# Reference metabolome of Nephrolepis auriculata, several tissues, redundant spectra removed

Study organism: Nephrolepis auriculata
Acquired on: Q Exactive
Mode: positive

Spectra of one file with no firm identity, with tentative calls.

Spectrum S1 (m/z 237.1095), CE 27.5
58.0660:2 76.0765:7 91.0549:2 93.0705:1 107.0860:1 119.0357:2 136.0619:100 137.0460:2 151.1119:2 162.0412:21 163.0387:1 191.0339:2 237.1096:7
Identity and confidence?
Formula candidates: C9H13N6O2+ 0.61. The first would be C9H12N6O2 as [M+H]+. Assuming C9H13N6O2+: assigned ions: 162.0412 C6H4N5O+, 136.0619 C5H6N5+, 76.0765 C3H10NO+. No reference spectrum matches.

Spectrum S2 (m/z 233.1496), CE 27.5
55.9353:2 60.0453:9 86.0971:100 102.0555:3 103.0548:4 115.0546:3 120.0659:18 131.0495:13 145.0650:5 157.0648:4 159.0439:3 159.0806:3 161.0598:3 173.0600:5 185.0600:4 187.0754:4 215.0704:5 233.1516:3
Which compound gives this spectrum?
C10H21N2O4+; most likely C10H20N2O4 as [M+H]+. No structure assigned. Class: Carboxylic acids and derivatives. (p = 0.83).
Assigned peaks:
  60.0453: C2H6NO+ loss of C8H15NO3
  86.0971: C5H12N+ loss of C5H9NO4
  103.0548: C8H7+ loss of C2H14N2O4
  120.0659: C4H10NO3+ loss of C6H11NO
  233.1516: C10H21N2O4+ (precursor)

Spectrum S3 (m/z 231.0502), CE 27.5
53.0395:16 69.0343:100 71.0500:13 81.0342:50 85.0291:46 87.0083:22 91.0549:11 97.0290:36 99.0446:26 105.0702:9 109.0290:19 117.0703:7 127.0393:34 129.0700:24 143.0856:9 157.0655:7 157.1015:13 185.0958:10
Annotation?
Ion formula probably C9H11O7+. (p = 0.73).
Candidates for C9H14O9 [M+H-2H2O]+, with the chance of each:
  O=C(O)CC(=O)OCC1OC(O)C(O)C(O)C1O, p=30%
  something else, p=70%
Assigned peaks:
  53.0395: C4H5+ loss of C5H6O7
  69.0343: C4H5O+ loss of C5H6O6
  71.0500: C4H7O+ loss of C5H4O6
  81.0342: C5H5O+ loss of C4H6O6
  85.0291: C4H5O2+ loss of C5H6O5
  87.0083: C3H3O3+ loss of C6H8O4
  91.0549: C7H7+ loss of C2H4O7
  97.0290: C5H5O2+ loss of C4H6O5
  99.0446: C5H7O2+ loss of C4H4O5
  109.0290: C6H5O2+ loss of C3H6O5
  127.0393: C6H7O3+ loss of C3H4O4

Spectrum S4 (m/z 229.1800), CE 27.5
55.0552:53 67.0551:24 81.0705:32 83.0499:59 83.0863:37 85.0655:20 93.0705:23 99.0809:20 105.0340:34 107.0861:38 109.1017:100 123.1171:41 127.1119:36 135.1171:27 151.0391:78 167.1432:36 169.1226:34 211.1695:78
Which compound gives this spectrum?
C13H25O3+; most likely C13H24O3 as [M+H]+. No structure assigned. (p = 0.85).
Assigned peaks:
  55.0552: C4H7+ loss of C9H18O3
  67.0551: C5H7+ loss of C8H18O3
  81.0705: C6H9+ loss of C7H16O3
  83.0499: C5H7O+ loss of C8H18O2
  83.0863: C6H11+ loss of C7H14O3
  85.0655: C5H9O+ loss of C8H16O2
  93.0705: C7H9+ loss of C6H16O3
  99.0809: C6H11O+ loss of C7H14O2
  107.0861: C8H11+ loss of C5H14O3
  109.1017: C8H13+ loss of C5H12O3
  123.1171: C9H15+ loss of C4H10O3
  127.1119: C8H15O+ loss of C5H10O2
  135.1171: C10H15+ loss of C3H10O3
  167.1432: C11H19O+ loss of C2H6O2
  169.1226: C10H17O2+ loss of C3H8O
  211.1695: C13H23O2+ loss of H2O

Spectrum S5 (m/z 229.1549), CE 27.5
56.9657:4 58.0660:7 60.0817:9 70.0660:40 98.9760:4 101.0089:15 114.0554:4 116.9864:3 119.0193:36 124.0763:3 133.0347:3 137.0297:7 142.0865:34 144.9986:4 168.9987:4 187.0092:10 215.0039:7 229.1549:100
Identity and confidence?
Ion formula probably C11H21N2O3+. The call may need more than this one scan. (p = 0.83).
Candidates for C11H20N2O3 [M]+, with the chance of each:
  Tmap, CC(C(=O)N1CCCC1C(=O)[O-])[N+](C)(C)C, p=30%
  something else, p=70%
Assigned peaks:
  58.0660: C3H8N+ loss of C8H13NO3
  60.0817: C3H10N+ loss of C8H11NO3
  70.0660: C4H8N+ loss of C7H13NO3
  114.0554: C5H8NO2+ loss of C6H13NO
  124.0763: C7H10NO+ loss of C4H11NO2
  142.0865: C7H12NO2+ loss of C4H9NO
  229.1549: C11H21N2O3+ (precursor)

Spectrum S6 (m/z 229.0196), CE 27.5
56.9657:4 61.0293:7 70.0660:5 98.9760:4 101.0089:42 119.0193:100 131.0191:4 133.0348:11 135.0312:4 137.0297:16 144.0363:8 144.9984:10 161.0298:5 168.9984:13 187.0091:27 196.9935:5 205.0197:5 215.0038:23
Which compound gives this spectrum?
Losses from the precursor: C2H2O to 187.0091, C2H4O2 to 168.9984. No formula scored well. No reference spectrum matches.

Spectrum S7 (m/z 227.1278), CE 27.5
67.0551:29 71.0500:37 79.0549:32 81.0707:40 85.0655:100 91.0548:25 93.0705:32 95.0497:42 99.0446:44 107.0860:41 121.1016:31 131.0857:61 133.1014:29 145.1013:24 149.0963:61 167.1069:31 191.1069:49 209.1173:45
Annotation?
[M+H]+ of C12H18O4, probably 12-hydroxyjasmonic acid, O=C(O)CC1CCC(=O)C1CC=CCCO. Class: Fatty Acyls. (p = 0.85).
Candidates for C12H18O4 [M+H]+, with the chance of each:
  12-hydroxyjasmonic acid, O=C(O)CC1CCC(=O)C1CC=CCCO, p=85%
  5-[2-(5-acetyloxolan-2-yl)ethyl]oxolan-2-one, CC(=O)C1CCC(CCC2CCC(=O)O2)O1, p=3%
  something else, p=12%
Assigned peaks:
  67.0551: C5H7+ loss of C7H12O4
  71.0500: C4H7O+ from *C=CCCO
  79.0549: C6H7+ loss of C6H12O4
  81.0707: C6H9+ loss of C6H10O4
  85.0655: C5H9O+ from *CC=CCCO
  91.0548: C7H7+ loss of C5H12O4
  93.0705: C7H9+ loss of C5H10O4
  95.0497: C6H7O+ loss of C6H12O3
  99.0446: C5H7O2+ loss of C7H12O2
  107.0860: C8H11+ loss of C4H8O4
  121.1016: C9H13+ loss of C3H6O4
  131.0857: C10H11+ loss of C2H8O4
  133.1014: C10H13+ loss of C2H6O4
  145.1013: C11H13+ loss of CH6O4
  149.0963: C10H13O+ loss of C2H6O3
  167.1069: C10H15O2+ from *C1CCC(=O)C1CC=CCCO
  191.1069: C12H15O2+ loss of 2 H2O
  209.1173: C12H17O3+ loss of H2O

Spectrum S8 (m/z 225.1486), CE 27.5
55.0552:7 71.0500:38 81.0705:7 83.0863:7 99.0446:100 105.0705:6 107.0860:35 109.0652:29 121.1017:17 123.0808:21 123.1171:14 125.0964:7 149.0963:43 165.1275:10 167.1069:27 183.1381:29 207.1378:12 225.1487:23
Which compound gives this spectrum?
C13H21O3+; most likely C13H20O3 as [M+H]+. No structure assigned. (p = 0.86).
Assigned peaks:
  55.0552: C4H7+ loss of C9H14O3
  71.0500: C4H7O+ loss of C9H14O2
  81.0705: C6H9+ loss of C7H12O3
  83.0863: C6H11+ loss of C7H10O3
  99.0446: C5H7O2+ loss of C8H14O
  105.0705: C8H9+ loss of C5H12O3
  107.0860: C8H11+ loss of C5H10O3
  109.0652: C7H9O+ loss of C6H12O2
  121.1017: C9H13+ loss of C4H8O3
  123.0808: C8H11O+ loss of C5H10O2
  123.1171: C9H15+ loss of C4H6O3
  125.0964: C8H13O+ loss of C5H8O2
  149.0963: C10H13O+ loss of C3H8O2
  165.1275: C11H17O+ loss of C2H4O2
  167.1069: C10H15O2+ loss of C3H6O
  183.1381: C11H19O2+ loss of C2H2O
  207.1378: C13H19O2+ loss of H2O
  225.1487: C13H21O3+ (precursor)

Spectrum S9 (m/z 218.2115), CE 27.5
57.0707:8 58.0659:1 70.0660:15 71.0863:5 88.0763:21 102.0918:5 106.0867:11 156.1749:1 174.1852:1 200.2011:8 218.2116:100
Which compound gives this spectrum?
Tentatively 2-[2-hydroxyethyl(octyl)amino]ethanol, CCCCCCCCN(CCO)CCO (C12H27NO2, [M+H]+). Class: Organonitrogen compounds. (p = 0.60).
Candidates, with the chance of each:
  2-[2-hydroxyethyl(octyl)amino]ethanol, CCCCCCCCN(CCO)CCO as [M+H]+, p=60%
  Dodecanoic acid, CCCCCCCCCCCC(=O)O as [M+NH4]+, p=7%
  something else, p=33%
Assigned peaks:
  57.0707: C4H9+ loss of C8H19NO2
  70.0660: C4H8N+ loss of C8H20O2
  71.0863: C5H11+ loss of C7H17NO2
  88.0763: C4H10NO+ loss of C8H18O
  102.0918: C5H12NO+ loss of C7H16O
  106.0867: C4H12NO2+ loss of C8H16
  174.1852: C10H24NO+ loss of C2H4O
  200.2011: C12H26NO+ loss of H2O
  218.2116: C12H28NO2+ (precursor)

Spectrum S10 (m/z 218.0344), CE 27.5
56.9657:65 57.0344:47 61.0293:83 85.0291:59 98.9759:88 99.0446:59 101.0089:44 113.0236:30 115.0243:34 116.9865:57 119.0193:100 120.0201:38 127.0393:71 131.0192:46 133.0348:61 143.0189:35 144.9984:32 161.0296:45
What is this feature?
Small ions: 127.0393 C6H7O3+, 113.0236 C5H5O3+, 99.0446 C5H7O2+, 85.0291 C4H5O2+. No formula scored well. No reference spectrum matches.

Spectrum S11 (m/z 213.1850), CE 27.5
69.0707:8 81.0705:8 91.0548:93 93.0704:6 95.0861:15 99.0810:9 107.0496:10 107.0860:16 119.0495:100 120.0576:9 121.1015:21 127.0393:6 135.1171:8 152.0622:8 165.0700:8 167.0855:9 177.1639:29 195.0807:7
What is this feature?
C13H25O2+; most likely C13H24O2 as [M+H]+. No structure assigned. (p = 0.95).
Assigned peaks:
  69.0707: C5H9+ loss of C8H16O2
  81.0705: C6H9+ loss of C7H16O2
  91.0548: C7H7+ loss of C6H18O2
  93.0704: C7H9+ loss of C6H16O2
  95.0861: C7H11+ loss of C6H14O2
  99.0810: C6H11O+ loss of C7H14O
  107.0860: C8H11+ loss of C5H14O2
  135.1171: C10H15+ loss of C3H10O2
  177.1639: C13H21+ loss of 2 H2O

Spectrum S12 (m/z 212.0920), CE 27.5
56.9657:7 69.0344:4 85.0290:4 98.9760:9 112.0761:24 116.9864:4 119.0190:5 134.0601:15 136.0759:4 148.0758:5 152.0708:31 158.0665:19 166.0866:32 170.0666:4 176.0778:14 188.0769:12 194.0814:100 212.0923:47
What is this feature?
C10H14NO4+; most likely C10H13NO4 as [M+H]+. No structure assigned. (p = 0.81).
Assigned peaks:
  69.0344: C4H5O+ loss of C6H9NO3
  112.0761: C6H10NO+ loss of C4H4O3
  134.0601: C8H8NO+ loss of C2H6O3
  136.0759: C8H10NO+ loss of C2H4O3
  148.0758: C9H10NO+ loss of CH2O2 + H2O
  152.0708: C8H10NO2+ loss of C2H4O2
  166.0866: C9H12NO2+ loss of CH2O2
  194.0814: C10H12NO3+ loss of H2O
  212.0923: C10H14NO4+ (precursor)

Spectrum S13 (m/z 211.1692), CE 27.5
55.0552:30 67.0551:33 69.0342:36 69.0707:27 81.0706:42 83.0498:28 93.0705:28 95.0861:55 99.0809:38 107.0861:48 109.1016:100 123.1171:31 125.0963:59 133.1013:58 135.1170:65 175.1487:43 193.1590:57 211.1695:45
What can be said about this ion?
C13H23O2+; most likely C13H22O2 as [M+H]+. No structure assigned. (p = 0.81).
Assigned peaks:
  55.0552: C4H7+ loss of C9H16O2
  67.0551: C5H7+ loss of C8H16O2
  69.0342: C4H5O+ loss of C9H18O
  69.0707: C5H9+ loss of C8H14O2
  81.0706: C6H9+ loss of C7H14O2
  83.0498: C5H7O+ loss of C8H16O
  93.0705: C7H9+ loss of C6H14O2
  95.0861: C7H11+ loss of C6H12O2
  99.0809: C6H11O+ loss of C7H12O
  107.0861: C8H11+ loss of C5H12O2
  109.1016: C8H13+ loss of C5H10O2
  123.1171: C9H15+ loss of C4H8O2
  125.0963: C8H13O+ loss of C5H10O
  133.1013: C10H13+ loss of C3H10O2
  135.1170: C10H15+ loss of C3H8O2
  175.1487: C13H19+ loss of 2 H2O
  193.1590: C13H21O+ loss of H2O
  211.1695: C13H23O2+ (precursor)

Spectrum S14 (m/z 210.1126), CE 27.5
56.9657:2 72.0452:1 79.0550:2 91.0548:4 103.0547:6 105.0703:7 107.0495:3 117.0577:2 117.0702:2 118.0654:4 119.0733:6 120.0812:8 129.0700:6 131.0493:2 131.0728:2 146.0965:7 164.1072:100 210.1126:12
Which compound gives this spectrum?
Tentatively 2-(2-hydroxyethylamino)-3-phenylpropanoic acid, O=C(O)C(Cc1ccccc1)NCCO (C11H15NO3, [M+H]+). Class: Carboxylic acids and derivatives. (p = 0.67).
Candidates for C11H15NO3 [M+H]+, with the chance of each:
  2-(2-hydroxyethylamino)-3-phenylpropanoic acid, O=C(O)C(Cc1ccccc1)NCCO, p=67%
  something else, p=33%
Assigned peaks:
  91.0548: C7H7+ loss of C4H9NO3
  103.0547: C8H7+ loss of C3H9NO3
  105.0703: C8H9+ loss of C3H7NO3
  118.0654: C8H8N+ loss of C3H8O3
  120.0812: C8H10N+ loss of C3H6O3
  129.0700: C10H9+ loss of CH7NO3
  146.0965: C10H12N+ loss of CH2O2 + H2O
  164.1072: C10H14NO+ loss of CH2O2
  210.1126: C11H16NO3+ (precursor)

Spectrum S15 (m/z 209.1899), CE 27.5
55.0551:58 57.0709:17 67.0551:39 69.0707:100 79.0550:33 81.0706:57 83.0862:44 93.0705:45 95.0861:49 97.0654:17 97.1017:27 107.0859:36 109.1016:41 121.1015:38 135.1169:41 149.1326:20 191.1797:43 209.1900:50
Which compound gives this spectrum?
C14H25O+; most likely C14H26O2 as [M+H-H2O]+. No structure assigned. Class: Fatty Acyls. (p = 0.87).
Assigned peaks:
  55.0551: C4H7+ loss of C10H18O
  57.0709: C4H9+ loss of C10H16O
  67.0551: C5H7+ loss of C9H18O
  69.0707: C5H9+ loss of C9H16O
  79.0550: C6H7+ loss of C8H18O
  81.0706: C6H9+ loss of C8H16O
  83.0862: C6H11+ loss of C8H14O
  93.0705: C7H9+ loss of C7H16O
  95.0861: C7H11+ loss of C7H14O
  97.0654: C6H9O+ loss of C8H16
  97.1017: C7H13+ loss of C7H12O
  107.0859: C8H11+ loss of C6H14O
  109.1016: C8H13+ loss of C6H12O
  121.1015: C9H13+ loss of C5H12O
  135.1169: C10H15+ loss of C4H10O
  149.1326: C11H17+ loss of C3H8O
  191.1797: C14H23+ loss of H2O
  209.1900: C14H25O+ (precursor)

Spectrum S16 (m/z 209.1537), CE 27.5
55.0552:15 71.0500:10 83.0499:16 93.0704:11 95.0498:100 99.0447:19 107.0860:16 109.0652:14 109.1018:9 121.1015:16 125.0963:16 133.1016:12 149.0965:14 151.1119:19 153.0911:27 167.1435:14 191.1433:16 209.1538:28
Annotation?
C13H21O2+; most likely C13H20O2 as [M+H]+. No structure assigned. (p = 0.76).
Assigned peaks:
  55.0552: C4H7+ loss of C9H14O2
  71.0500: C4H7O+ loss of C9H14O
  83.0499: C5H7O+ loss of C8H14O
  93.0704: C7H9+ loss of C6H12O2
  95.0498: C6H7O+ loss of C7H14O
  99.0447: C5H7O2+ loss of C8H14
  107.0860: C8H11+ loss of C5H10O2
  109.0652: C7H9O+ loss of C6H12O
  109.1018: C8H13+ loss of C5H8O2
  121.1015: C9H13+ loss of C4H8O2
  125.0963: C8H13O+ loss of C5H8O
  133.1016: C10H13+ loss of C3H8O2
  149.0965: C10H13O+ loss of C3H8O
  151.1119: C10H15O+ loss of C3H6O
  153.0911: C9H13O2+ loss of C4H8
  167.1435: C11H19O+ loss of C2H2O
  191.1433: C13H19O+ loss of H2O
  209.1538: C13H21O2+ (precursor)

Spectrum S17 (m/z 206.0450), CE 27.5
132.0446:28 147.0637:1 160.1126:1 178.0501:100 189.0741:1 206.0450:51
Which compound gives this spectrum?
[M+H]+ of C10H7NO4, probably xanthurenic acid, O=C(O)c1cc(O)c2cccc(O)c2n1. Class: Quinolines and derivatives. (p = 0.72).
Candidates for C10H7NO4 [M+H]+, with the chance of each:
  xanthurenic acid, O=C(O)c1cc(O)c2cccc(O)c2n1, p=72%
  6-hydroxykynurenic acid, O=C(O)c1cc(=O)c2cc(O)ccc2[nH]1, p=4%
  something else, p=24%
Assigned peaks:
  132.0446: C8H6NO+ loss of C2H2O3
  178.0501: C9H8NO3+ loss of CO
  206.0450: C10H8NO4+ (precursor)

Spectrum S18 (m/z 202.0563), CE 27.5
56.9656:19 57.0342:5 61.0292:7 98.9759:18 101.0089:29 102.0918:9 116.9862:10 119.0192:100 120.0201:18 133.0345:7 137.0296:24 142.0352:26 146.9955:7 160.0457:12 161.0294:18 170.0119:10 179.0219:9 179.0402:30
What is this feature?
Losses from the precursor: C2H2O to 160.0457, C2H4O2 to 142.0352. No formula scored well. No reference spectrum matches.

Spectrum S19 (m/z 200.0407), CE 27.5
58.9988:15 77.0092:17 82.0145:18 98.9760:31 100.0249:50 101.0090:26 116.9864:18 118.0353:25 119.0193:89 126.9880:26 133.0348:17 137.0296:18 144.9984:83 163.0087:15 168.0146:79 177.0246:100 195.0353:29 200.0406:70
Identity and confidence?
Losses from the precursor: CH4O to 168.0146. No formula scored well. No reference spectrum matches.

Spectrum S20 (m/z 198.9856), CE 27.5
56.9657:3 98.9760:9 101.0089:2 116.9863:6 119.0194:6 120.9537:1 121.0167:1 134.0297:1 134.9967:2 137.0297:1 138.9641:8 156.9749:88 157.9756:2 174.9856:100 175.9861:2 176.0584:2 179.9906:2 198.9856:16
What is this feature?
Reads as inorganic or metal-containing ion. (p = 0.80)

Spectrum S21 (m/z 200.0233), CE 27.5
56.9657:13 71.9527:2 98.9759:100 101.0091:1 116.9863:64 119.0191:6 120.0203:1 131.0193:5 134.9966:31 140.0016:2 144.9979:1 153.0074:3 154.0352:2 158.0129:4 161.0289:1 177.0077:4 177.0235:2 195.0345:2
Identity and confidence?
Reads as inorganic or metal-containing ion. (p = 0.80)

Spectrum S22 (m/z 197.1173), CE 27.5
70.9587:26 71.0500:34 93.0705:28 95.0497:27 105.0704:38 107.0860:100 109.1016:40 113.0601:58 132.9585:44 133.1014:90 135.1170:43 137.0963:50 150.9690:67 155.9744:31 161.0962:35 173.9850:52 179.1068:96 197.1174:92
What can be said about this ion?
[M+H]+ of C11H16O3, probably Loliolide, CC1(C)CC(O)CC2(C)OC(=O)C=C12. (p = 0.70).
Candidates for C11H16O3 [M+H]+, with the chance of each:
  Loliolide, CC1(C)CC(O)CC2(C)OC(=O)C=C12, p=70%
  CC1C2CC(C1CO)C1C(=O)OCC21, p=5%
  something else, p=25%
Assigned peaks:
  71.0500: C4H7O+ loss of C7H10O2
  93.0705: C7H9+ loss of C4H8O3
  95.0497: C6H7O+ loss of C5H10O2
  105.0704: C8H9+ loss of C3H8O3
  107.0860: C8H11+ loss of C3H6O3
  109.1016: C8H13+ loss of C3H4O3
  113.0601: C6H9O2+ loss of C5H8O
  133.1014: C10H13+ loss of CH2O2 + H2O
  135.1170: C10H15+ loss of CH2O3
  137.0963: C9H13O+ loss of C2H4O2
  161.0962: C11H13O+ loss of 2 H2O
  179.1068: C11H15O2+ loss of H2O
  197.1174: C11H17O3+ (precursor)

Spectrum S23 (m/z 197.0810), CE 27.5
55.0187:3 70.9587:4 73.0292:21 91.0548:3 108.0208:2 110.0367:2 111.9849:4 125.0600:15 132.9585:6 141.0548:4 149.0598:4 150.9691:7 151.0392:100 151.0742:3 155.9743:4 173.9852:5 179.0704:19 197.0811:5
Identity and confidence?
Tentatively beta-Hydroxypropiovanillone, COc1cc(C(=O)CCO)ccc1O (C10H12O4, [M+H]+). Class: Organooxygen compounds. (p = 0.62).
Candidates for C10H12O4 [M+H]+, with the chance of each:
  beta-Hydroxypropiovanillone, COc1cc(C(=O)CCO)ccc1O, p=62%
  something else, p=38%
Assigned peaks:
  73.0292: C3H5O2+ loss of C7H8O2
  125.0600: C7H9O2+ loss of C3H4O2
  151.0392: C8H7O3+ loss of C2H6O
  179.0704: C10H11O3+ loss of H2O
  197.0811: C10H13O4+ (precursor)

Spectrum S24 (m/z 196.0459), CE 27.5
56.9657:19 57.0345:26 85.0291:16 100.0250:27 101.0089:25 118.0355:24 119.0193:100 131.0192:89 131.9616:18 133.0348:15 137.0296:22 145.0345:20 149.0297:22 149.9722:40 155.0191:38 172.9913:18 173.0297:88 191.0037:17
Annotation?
No formula scored well. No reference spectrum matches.

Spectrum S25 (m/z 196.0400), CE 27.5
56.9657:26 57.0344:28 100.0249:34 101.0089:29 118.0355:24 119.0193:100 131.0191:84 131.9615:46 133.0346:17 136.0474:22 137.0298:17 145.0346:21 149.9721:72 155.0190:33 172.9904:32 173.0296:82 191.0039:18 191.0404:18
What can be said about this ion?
No formula scored well. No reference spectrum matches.
